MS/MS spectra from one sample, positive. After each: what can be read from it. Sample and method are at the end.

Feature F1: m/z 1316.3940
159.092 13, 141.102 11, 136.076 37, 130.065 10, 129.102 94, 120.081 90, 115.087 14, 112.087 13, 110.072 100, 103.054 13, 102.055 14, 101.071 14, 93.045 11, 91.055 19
Low-mass fragments fit 159.092 C10H11N2+, 130.065 C9H8N+, 120.081 C8H10N+, 115.087 C5H11N2O+, 103.054 C8H7+, 102.055 C4H8NO2+, 101.071 C4H9N2O+, 93.045 C5H5N2+, 91.055 C7H7+. Observed at 148 s.

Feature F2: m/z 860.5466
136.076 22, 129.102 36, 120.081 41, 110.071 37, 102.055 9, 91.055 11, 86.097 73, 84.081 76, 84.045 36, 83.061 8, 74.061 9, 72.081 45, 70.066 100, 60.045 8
Low-mass fragments fit 120.081 C8H10N+, 102.055 C4H8NO2+, 91.055 C7H7+, 86.097 C5H12N+, 84.081 C5H10N+, 84.045 C4H6NO+, 83.061 C4H7N2+, 74.061 C3H8NO+, 72.081 C4H10N+, 70.066 C4H8N+, 60.045 C2H6NO+. Observed at 151 s.

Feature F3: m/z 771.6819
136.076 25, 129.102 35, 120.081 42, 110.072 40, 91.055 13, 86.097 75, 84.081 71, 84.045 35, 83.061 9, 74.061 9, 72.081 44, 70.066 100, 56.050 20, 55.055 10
Low-mass fragments fit 120.081 C8H10N+, 91.055 C7H7+, 86.097 C5H12N+, 84.081 C5H10N+, 84.045 C4H6NO+, 83.061 C4H7N2+, 74.061 C3H8NO+, 72.081 C4H10N+, 70.066 C4H8N+, 56.050 C3H6N+, 55.055 C4H7+. Observed at 153 s.

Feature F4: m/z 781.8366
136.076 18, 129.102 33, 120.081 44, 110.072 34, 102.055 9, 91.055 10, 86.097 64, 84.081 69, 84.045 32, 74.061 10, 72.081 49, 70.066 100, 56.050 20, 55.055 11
Low-mass fragments fit 120.081 C8H10N+, 102.055 C4H8NO2+, 91.055 C7H7+, 86.097 C5H12N+, 84.081 C5H10N+, 84.045 C4H6NO+, 74.061 C3H8NO+, 72.081 C4H10N+, 70.066 C4H8N+, 56.050 C3H6N+, 55.055 C4H7+. Observed at 150 s.

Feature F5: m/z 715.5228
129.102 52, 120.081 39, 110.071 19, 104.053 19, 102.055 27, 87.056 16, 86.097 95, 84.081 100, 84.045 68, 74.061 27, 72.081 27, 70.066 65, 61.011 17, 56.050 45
Low-mass fragments fit 120.081 C8H10N+, 102.055 C4H8NO2+, 87.056 C3H7N2O+, 86.097 C5H12N+, 84.081 C5H10N+, 84.045 C4H6NO+, 74.061 C3H8NO+, 72.081 C4H10N+, 70.066 C4H8N+, 56.050 C3H6N+. Observed at 144 s.

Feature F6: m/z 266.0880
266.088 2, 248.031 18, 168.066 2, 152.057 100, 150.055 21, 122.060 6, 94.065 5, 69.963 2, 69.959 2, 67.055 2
Tentative composition C10H12N5O4+. Observed at 51 s.
Peaks: 94.065: C6H8N+ loss of C4H4N4O4; 122.060: C7H8NO+ loss of C3H4N4O3; 150.055: C8H8NO2+ loss of C2H4N4O2; 152.057: C5H6N5O+ loss of C5H6O3; 266.088: C10H12N5O4+ (precursor)

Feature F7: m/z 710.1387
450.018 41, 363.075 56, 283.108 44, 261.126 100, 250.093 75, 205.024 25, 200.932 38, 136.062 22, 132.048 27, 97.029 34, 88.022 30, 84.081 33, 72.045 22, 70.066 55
[M+Na]+ of C21H35N7O13P2S; best candidate, uncertain: 3'-Dephosphocoenzyme A, CC(C)(COP(=O)(O)OP(=O)(O)OCC1OC(n2cnc3c(N)ncnc32)C(O)C1O)C(O)C(=O)NCCC(=O)NCCS. This ion alone may not settle the call. Observed at 126 s.
Peaks: 70.066: C4H8N+; 72.045: C3H6NO+; 84.081: C5H10N+; 88.022: C3H6NS+; 97.029: C5H5O2+; 132.048: C5H10NOS+; 136.062: C5H6N5+

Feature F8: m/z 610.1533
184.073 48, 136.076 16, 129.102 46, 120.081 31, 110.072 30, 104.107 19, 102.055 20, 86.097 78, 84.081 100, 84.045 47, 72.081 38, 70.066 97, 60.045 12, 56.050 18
Low-mass fragments fit 120.081 C8H10N+, 104.107 C5H14NO+, 102.055 C4H8NO2+, 86.097 C5H12N+, 84.081 C5H10N+, 84.045 C4H6NO+, 72.081 C4H10N+, 70.066 C4H8N+, 60.045 C2H6NO+, 56.050 C3H6N+. Observed at 144 s.

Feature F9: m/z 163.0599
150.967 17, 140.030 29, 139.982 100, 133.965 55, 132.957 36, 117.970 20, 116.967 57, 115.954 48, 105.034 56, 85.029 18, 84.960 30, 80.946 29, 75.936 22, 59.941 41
Tentative composition C6H11O5+. This ion alone may not settle the call. Some main peaks are unassigned, so the spectrum may be mixed. Observed at 113 s.

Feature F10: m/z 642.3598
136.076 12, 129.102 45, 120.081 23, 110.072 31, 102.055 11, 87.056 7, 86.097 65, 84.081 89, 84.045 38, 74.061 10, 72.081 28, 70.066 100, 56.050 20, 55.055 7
Low-mass fragments fit 120.081 C8H10N+, 102.055 C4H8NO2+, 87.056 C3H7N2O+, 86.097 C5H12N+, 84.081 C5H10N+, 84.045 C4H6NO+, 74.061 C3H8NO+, 72.081 C4H10N+, 70.066 C4H8N+, 56.050 C3H6N+, 55.055 C4H7+. Observed at 142 s.

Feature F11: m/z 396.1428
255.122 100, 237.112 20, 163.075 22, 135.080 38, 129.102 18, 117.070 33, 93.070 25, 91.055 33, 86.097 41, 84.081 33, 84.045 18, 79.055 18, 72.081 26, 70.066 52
Low-mass fragments fit 117.070 C9H9+, 93.070 C7H9+, 91.055 C7H7+, 86.097 C5H12N+, 84.081 C5H10N+, 84.045 C4H6NO+, 79.055 C6H7+, 72.081 C4H10N+, 70.066 C4H8N+. Formula candidates: C14H26N3O8S+ (93% of fragment height). Observed at 136 s.

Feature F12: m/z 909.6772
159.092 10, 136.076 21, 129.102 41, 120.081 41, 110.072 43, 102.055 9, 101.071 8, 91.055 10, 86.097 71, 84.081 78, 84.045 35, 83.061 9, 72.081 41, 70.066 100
Low-mass fragments fit 159.092 C10H11N2+, 120.081 C8H10N+, 102.055 C4H8NO2+, 101.071 C4H9N2O+, 91.055 C7H7+, 86.097 C5H12N+, 84.081 C5H10N+, 84.045 C4H6NO+, 83.061 C4H7N2+, 72.081 C4H10N+, 70.066 C4H8N+. Observed at 148 s.

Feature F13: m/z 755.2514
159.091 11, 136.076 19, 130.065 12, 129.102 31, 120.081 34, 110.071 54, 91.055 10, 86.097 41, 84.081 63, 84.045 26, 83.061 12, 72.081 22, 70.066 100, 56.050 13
Low-mass fragments fit 159.091 C10H11N2+, 130.065 C9H8N+, 120.081 C8H10N+, 91.055 C7H7+, 86.097 C5H12N+, 84.081 C5H10N+, 84.045 C4H6NO+, 83.061 C4H7N2+, 72.081 C4H10N+, 70.066 C4H8N+, 56.050 C3H6N+. Observed at 146 s.

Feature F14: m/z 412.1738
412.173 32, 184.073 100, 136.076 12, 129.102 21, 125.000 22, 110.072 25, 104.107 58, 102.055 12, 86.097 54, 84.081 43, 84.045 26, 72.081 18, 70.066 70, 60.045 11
Low-mass fragments fit 104.107 C5H14NO+, 102.055 C4H8NO2+, 86.097 C5H12N+, 84.081 C5H10N+, 84.045 C4H6NO+, 72.081 C4H10N+, 70.066 C4H8N+, 60.045 C2H6NO+. Observed at 127 s.

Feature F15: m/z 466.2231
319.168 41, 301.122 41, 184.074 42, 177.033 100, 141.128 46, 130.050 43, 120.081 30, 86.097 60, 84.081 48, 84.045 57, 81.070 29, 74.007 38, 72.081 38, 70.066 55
Low-mass fragments fit 130.050 C5H8NO3+, 120.081 C8H10N+, 86.097 C5H12N+, 84.081 C5H10N+, 84.045 C4H6NO+, 81.070 C6H9+, 72.081 C4H10N+, 70.066 C4H8N+. Observed at 138 s.

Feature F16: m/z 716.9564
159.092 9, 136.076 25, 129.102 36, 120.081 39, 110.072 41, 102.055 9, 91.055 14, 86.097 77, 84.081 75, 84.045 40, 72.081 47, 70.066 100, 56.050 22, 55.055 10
Low-mass fragments fit 159.092 C10H11N2+, 120.081 C8H10N+, 102.055 C4H8NO2+, 91.055 C7H7+, 86.097 C5H12N+, 84.081 C5H10N+, 84.045 C4H6NO+, 72.081 C4H10N+, 70.066 C4H8N+, 56.050 C3H6N+, 55.055 C4H7+. Observed at 153 s.

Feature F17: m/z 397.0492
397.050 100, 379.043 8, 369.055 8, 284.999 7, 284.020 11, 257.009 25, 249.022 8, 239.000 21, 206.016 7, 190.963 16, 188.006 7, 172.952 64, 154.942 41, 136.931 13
Precursor loses CO to 369.055. Formula candidates: C14H18N2NaO6S2+ (87% of fragment height). Observed at 71 s.

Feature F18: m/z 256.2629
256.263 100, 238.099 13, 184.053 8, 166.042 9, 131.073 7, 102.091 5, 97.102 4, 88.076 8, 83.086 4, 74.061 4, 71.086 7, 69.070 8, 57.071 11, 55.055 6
Ion formula C16H34NO+; adduct and structure open. This ion alone may not settle the call. Observed at 12 s.
Peaks: 55.055: C4H7+; 57.071: C4H9+ loss of C12H25NO; 69.070: C5H9+ loss of C11H25NO; 71.086: C5H11+ loss of C11H23NO; 74.061: C3H8NO+ loss of C13H26; 83.086: C6H11+ loss of C10H23NO; 88.076: C4H10NO+ loss of C12H24; 97.102: C7H13+ loss of C9H21NO; 102.091: C5H12NO+ loss of C11H22; 256.263: C16H34NO+ (precursor)

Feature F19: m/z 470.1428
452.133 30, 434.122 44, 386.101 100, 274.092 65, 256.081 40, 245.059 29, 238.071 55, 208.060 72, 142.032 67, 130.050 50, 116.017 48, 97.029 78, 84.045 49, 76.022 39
Likely formula C16H27N3O11S ([M+H]+, ion C16H28N3O11S+). Observed at 23 s.
Ranked candidates for C16H27N3O11S [M+H]+: O=C(O)CNC(=O)C(CS)NC(=O)CCC(NCC(=O)C(O)C(O)C(O)CO)C(=O)O (in silico), p=0.07; O=CC(NC(CCC(=O)NC(CS)C(=O)NCC(=O)O)C(=O)O)C(O)C(O)C(O)CO (in silico), p=0.06; none of these, p=0.87
Peaks: 76.022: C2H6NS+; 84.045: C4H6NO+; 97.029: C5H5O2+; 116.017: C4H6NOS+; 130.050: C5H8NO3+; 142.032: C6H8NOS+; 208.060: C10H10NO4+; 238.071: C11H12NO5+; 245.059: C9H13N2O4S+; 256.081: C11H14NO6+; 386.101: C15H20N3O7S+ loss of CH8O4; 434.122: C16H24N3O9S+ loss of 2 H2O; 452.133: C16H26N3O10S+ loss of H2O

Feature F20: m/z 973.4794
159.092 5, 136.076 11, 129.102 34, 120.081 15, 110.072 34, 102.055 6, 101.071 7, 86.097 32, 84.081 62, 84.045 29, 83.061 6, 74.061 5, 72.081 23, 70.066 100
Low-mass fragments fit 120.081 C8H10N+, 102.055 C4H8NO2+, 101.071 C4H9N2O+, 86.097 C5H12N+, 84.081 C5H10N+, 84.045 C4H6NO+, 83.061 C4H7N2+, 74.061 C3H8NO+, 72.081 C4H10N+, 70.066 C4H8N+. Observed at 140 s.

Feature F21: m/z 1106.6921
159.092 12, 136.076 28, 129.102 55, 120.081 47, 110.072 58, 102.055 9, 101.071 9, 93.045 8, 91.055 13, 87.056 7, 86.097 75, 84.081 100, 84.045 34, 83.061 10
Low-mass fragments fit 159.092 C10H11N2+, 120.081 C8H10N+, 102.055 C4H8NO2+, 101.071 C4H9N2O+, 93.045 C5H5N2+, 91.055 C7H7+, 87.056 C3H7N2O+, 86.097 C5H12N+, 84.081 C5H10N+, 84.045 C4H6NO+, 83.061 C4H7N2+. Observed at 154 s.

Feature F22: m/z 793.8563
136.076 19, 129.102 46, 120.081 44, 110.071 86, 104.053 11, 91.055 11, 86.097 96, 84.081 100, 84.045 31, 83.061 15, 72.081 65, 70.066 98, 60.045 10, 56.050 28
Low-mass fragments fit 120.081 C8H10N+, 91.055 C7H7+, 86.097 C5H12N+, 84.081 C5H10N+, 84.045 C4H6NO+, 83.061 C4H7N2+, 72.081 C4H10N+, 70.066 C4H8N+, 60.045 C2H6NO+, 56.050 C3H6N+. Observed at 153 s.

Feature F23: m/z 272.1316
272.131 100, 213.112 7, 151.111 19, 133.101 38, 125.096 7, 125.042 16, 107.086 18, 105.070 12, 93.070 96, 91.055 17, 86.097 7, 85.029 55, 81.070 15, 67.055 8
Formula candidates: C13H22NO3S+ (96% of fragment height). Top candidate: [M+H]+ of C13H21NO3S. If C13H22NO3S+: fragment formulas: 151.111 C10H15O+, 133.101 C10H13+, 125.096 C8H13O+, 125.042 C7H9S+, 107.086 C8H11+, 105.070 C8H9+, 93.070 C7H9+, 91.055 C7H7+, 86.097 C5H12N+, 85.029 C4H5O2+, 81.070 C6H9+, 67.055 C5H7+. Observed at 140 s.

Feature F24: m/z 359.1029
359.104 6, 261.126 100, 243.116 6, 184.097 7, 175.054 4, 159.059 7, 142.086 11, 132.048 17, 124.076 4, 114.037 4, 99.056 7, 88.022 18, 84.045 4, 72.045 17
Likely Phosphopantetheine, CC(C)(COP(=O)(O)O)C(O)C(=O)NCCC(=O)NCCS (C11H23N2O7PS, [M+H]+). Observed at 93 s.
Ranked candidates for C11H23N2O7PS [M+H]+: Phosphopantetheine, CC(C)(COP(=O)(O)O)C(O)C(=O)NCCC(=O)NCCS, p=0.80; none of these, p=0.20
Peaks: 72.045: C3H6NO+; 84.045: C4H6NO+; 88.022: C3H6NS+; 99.056: C4H7N2O+; 114.037: C5H8NS+; 124.076: C7H10NO+; 132.048: C5H10NOS+ from *CCC(=O)NCCS; 142.086: C7H12NO2+; 159.059: C6H11N2OS+; 184.097: C9H14NO3+ loss of C2H10NO4PS; 261.126: C11H21N2O3S+ from *CC(C)(C)C(O)C(=O)NCCC(=O)NCCS; 359.104: C11H24N2O7PS+ (precursor)

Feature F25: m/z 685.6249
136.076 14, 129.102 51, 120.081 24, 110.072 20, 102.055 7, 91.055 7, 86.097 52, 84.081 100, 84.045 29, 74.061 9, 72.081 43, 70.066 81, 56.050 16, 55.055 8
Low-mass fragments fit 120.081 C8H10N+, 102.055 C4H8NO2+, 91.055 C7H7+, 86.097 C5H12N+, 84.081 C5H10N+, 84.045 C4H6NO+, 74.061 C3H8NO+, 72.081 C4H10N+, 70.066 C4H8N+, 56.050 C3H6N+, 55.055 C4H7+. Formula candidates: C41H85N2O3S+ (92% of fragment height). Observed at 141 s.

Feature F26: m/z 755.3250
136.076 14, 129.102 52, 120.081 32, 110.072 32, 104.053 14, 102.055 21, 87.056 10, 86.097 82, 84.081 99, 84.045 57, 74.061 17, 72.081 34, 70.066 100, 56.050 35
Low-mass fragments fit 120.081 C8H10N+, 102.055 C4H8NO2+, 87.056 C3H7N2O+, 86.097 C5H12N+, 84.081 C5H10N+, 84.045 C4H6NO+, 74.061 C3H8NO+, 72.081 C4H10N+, 70.066 C4H8N+, 56.050 C3H6N+. Formula candidates: C33H51N6O12S+ (100% of fragment height); C27H55N4O18S+ (100% of fragment height). Observed at 141 s.

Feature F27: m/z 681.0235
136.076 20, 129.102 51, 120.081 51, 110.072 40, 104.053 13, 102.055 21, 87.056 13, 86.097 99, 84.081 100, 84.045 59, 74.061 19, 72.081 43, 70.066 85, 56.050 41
Low-mass fragments fit 120.081 C8H10N+, 102.055 C4H8NO2+, 87.056 C3H7N2O+, 86.097 C5H12N+, 84.081 C5H10N+, 84.045 C4H6NO+, 74.061 C3H8NO+, 72.081 C4H10N+, 70.066 C4H8N+, 56.050 C3H6N+. Observed at 149 s.

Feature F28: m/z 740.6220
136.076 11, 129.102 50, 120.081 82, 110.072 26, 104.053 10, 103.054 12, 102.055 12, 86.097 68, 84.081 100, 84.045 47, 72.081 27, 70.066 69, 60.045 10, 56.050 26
Low-mass fragments fit 120.081 C8H10N+, 103.054 C8H7+, 102.055 C4H8NO2+, 86.097 C5H12N+, 84.081 C5H10N+, 84.045 C4H6NO+, 72.081 C4H10N+, 70.066 C4H8N+, 60.045 C2H6NO+, 56.050 C3H6N+. Observed at 143 s.

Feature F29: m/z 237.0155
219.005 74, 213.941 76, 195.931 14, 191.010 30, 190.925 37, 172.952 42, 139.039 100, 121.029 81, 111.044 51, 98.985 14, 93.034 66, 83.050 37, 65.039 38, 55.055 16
Likely formula C7H9O7P ([M+H]+, ion C7H10O7P+). A better scan would help confirm this. Observed at 33 s.
Peaks: 55.055: C4H7+ loss of C3H3O7P; 65.039: C5H5+ loss of C2H5O7P; 83.050: C5H7O+ loss of C2H3O6P; 93.034: C6H5O+ loss of CH5O6P; 98.985: H4O4P+ loss of C7H6O3; 111.044: C6H7O2+ loss of CH3O5P; 121.029: C7H5O2+ loss of H5O5P; 139.039: C7H7O3+ loss of H3PO4; 191.010: C6H8O5P+ loss of CH2O2; 219.005: C7H8O6P+ loss of H2O

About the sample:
Organism or sample type: Golden Syrian hamster
Mass spectrometer: Q Exactive Plus
Preparation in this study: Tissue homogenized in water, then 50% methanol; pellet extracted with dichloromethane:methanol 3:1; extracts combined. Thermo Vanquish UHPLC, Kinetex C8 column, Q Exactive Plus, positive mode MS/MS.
Material: liver
Method: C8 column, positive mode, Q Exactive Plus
Treatment: antibiotics
Health: uninfected
Title: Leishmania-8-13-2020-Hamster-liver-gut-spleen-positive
